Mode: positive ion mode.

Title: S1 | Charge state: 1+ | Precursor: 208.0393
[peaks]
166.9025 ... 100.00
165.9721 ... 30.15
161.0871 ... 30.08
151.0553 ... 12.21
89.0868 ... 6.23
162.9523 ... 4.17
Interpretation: Likely inorganic or metal-containing ion. This scan alone may not settle the call. Eluted at 17.3 min.

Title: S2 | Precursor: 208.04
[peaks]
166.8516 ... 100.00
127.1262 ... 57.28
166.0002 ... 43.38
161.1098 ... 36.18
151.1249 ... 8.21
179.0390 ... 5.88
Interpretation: Likely inorganic or metal-containing ion. This scan alone may not settle the call. Eluted at 17.4 min.

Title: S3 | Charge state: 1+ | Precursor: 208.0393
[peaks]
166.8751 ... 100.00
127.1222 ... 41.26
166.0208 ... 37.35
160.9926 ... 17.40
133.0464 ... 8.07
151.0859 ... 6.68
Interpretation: Likely inorganic or metal-containing ion. This scan alone may not settle the call. Eluted at 17.5 min.

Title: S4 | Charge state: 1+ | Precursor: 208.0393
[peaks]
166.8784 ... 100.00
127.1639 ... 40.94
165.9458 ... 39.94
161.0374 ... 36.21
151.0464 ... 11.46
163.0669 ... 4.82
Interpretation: Likely inorganic or metal-containing ion. This scan alone may not settle the call. Eluted at 17.5 min.

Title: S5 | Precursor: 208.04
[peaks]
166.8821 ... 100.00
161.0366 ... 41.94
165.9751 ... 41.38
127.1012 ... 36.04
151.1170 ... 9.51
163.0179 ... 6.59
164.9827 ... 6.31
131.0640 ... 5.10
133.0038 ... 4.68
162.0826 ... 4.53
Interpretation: Likely inorganic or metal-containing ion. This scan alone may not settle the call. Eluted at 17.3 min.

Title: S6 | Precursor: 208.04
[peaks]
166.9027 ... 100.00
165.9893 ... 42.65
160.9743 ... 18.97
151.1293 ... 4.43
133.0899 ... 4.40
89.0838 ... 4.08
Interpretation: Likely inorganic or metal-containing ion. This scan alone may not settle the call. Eluted at 17.5 min.

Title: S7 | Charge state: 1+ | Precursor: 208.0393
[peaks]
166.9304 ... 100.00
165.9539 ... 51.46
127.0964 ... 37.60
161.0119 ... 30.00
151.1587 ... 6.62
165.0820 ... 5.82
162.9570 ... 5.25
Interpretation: Likely inorganic or metal-containing ion. This scan alone may not settle the call. Eluted at 17.4 min.

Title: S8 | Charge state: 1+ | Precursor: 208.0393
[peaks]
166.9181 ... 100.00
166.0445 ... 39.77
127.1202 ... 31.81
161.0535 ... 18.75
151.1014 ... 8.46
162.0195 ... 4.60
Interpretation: Likely inorganic or metal-containing ion. This scan alone may not settle the call. Eluted at 17.3 min.

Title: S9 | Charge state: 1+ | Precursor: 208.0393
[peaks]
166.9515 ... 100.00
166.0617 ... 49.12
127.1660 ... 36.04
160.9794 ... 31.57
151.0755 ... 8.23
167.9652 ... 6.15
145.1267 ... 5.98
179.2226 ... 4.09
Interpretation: Likely inorganic or metal-containing ion. This scan alone may not settle the call. Eluted at 17.4 min.

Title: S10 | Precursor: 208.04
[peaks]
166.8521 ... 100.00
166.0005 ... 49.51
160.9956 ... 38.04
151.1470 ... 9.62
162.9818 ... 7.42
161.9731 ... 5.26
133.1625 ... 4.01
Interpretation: Likely inorganic or metal-containing ion. This scan alone may not settle the call. Eluted at 17.4 min.

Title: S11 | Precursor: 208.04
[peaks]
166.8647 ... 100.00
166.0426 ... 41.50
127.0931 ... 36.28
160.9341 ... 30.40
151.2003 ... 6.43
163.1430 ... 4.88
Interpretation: Likely inorganic or metal-containing ion. This scan alone may not settle the call. Eluted at 17.5 min.

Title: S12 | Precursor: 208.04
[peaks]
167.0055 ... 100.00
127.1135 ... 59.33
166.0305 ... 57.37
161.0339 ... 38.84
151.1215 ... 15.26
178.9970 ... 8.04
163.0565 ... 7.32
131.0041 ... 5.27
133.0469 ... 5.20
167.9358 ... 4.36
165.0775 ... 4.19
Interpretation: Likely inorganic or metal-containing ion. This scan alone may not settle the call. Eluted at 17.6 min.

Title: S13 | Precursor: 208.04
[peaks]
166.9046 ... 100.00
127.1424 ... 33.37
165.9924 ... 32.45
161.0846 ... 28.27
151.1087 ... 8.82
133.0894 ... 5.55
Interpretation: Likely inorganic or metal-containing ion. This scan alone may not settle the call. Eluted at 17.6 min.

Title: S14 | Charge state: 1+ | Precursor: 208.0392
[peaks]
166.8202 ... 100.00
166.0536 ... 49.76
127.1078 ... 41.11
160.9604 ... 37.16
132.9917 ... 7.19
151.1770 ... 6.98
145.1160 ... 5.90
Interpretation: Likely inorganic or metal-containing ion. This scan alone may not settle the call. Eluted at 17.6 min.

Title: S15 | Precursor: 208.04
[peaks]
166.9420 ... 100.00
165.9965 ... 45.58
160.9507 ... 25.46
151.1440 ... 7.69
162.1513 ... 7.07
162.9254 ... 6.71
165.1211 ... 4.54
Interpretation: Likely inorganic or metal-containing ion. This scan alone may not settle the call. Eluted at 17.3 min.

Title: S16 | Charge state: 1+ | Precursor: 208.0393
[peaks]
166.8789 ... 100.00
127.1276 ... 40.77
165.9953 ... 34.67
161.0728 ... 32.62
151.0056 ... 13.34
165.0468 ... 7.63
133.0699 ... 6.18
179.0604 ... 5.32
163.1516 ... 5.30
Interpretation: Likely inorganic or metal-containing ion. This scan alone may not settle the call. Eluted at 17.4 min.

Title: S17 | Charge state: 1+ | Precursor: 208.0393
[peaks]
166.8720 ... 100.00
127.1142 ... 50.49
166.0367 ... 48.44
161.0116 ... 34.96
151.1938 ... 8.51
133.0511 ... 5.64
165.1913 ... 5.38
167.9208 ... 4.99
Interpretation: Likely inorganic or metal-containing ion. This scan alone may not settle the call. Eluted at 17.6 min.

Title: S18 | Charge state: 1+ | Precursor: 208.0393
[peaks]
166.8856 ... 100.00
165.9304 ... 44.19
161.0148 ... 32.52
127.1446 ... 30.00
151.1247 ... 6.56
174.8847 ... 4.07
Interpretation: Likely inorganic or metal-containing ion. This scan alone may not settle the call. Eluted at 17.5 min.

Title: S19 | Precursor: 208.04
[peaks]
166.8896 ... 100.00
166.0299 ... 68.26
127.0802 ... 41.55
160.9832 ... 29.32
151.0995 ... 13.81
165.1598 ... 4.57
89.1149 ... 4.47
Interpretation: Likely inorganic or metal-containing ion. This scan alone may not settle the call. Eluted at 17.3 min.

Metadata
Sample origin: Thalassiosira pseudonana
Instrument: Thermo Scientific LTQ FT Ultra
Sample metadata: extract: 90:10 water:acetonitrile; method: reverse phase LC, LTQ FT Ultra, ESI positive
Title: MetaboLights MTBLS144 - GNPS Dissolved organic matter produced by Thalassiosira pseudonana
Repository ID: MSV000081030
